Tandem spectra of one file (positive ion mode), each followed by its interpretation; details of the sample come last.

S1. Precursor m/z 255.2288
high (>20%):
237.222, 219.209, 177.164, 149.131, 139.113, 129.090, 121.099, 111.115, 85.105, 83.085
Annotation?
Precursor loses 2 H2O to 219.209. It comes off at 5.7 min.

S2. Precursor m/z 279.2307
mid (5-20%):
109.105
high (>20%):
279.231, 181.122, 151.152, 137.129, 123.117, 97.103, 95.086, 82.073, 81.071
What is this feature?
The ion is C18H31O2+. This scan alone may not settle the call. It comes off at 5.8 min.

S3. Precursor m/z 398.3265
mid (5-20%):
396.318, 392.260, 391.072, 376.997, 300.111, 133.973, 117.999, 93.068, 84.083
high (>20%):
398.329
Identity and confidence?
The ion is C23H44NO4+. This scan alone may not settle the call. It comes off at 5.8 min.

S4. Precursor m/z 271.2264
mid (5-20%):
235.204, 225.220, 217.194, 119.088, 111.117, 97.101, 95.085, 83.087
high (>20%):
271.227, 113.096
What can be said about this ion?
Best ion formula, uncertain: C16H31O3+. It comes off at 5.8 min.

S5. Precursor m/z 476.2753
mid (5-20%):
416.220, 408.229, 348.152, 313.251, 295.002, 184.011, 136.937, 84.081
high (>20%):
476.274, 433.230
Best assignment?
Best ion formula, uncertain: C21H44NNaO7P+. It comes off at 5.9 min.

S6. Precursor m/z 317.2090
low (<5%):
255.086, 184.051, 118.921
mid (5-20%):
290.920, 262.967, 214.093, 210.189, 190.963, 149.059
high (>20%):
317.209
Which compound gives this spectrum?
The ion is C18H30NaO3+. This ion alone may not settle the call. It comes off at 5.9 min.

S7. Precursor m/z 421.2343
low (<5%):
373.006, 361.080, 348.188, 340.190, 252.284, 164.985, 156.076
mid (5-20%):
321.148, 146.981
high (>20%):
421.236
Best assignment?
Best ion formula, uncertain: C18H39NaO7P+. It comes off at 5.9 min.

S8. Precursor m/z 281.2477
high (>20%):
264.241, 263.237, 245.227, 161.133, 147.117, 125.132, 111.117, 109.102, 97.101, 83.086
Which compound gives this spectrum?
Likely formula C18H32O2 ([M+H]+, ion C18H33O2+). Likely class: Fatty Acyls. It comes off at 5.9 min.

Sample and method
Sample origin: Homo sapiens
Acquired on: impact
Preparation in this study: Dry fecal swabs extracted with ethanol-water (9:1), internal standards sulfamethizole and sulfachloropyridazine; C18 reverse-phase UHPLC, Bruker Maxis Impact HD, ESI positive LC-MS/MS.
Sample: material: feces; time: day 2; clinical group: healthy; extract: ethanol-water (9:1); method: C18 reverse phase, ESI positive, Maxis Impact HD
Project: Malawi Legume Study
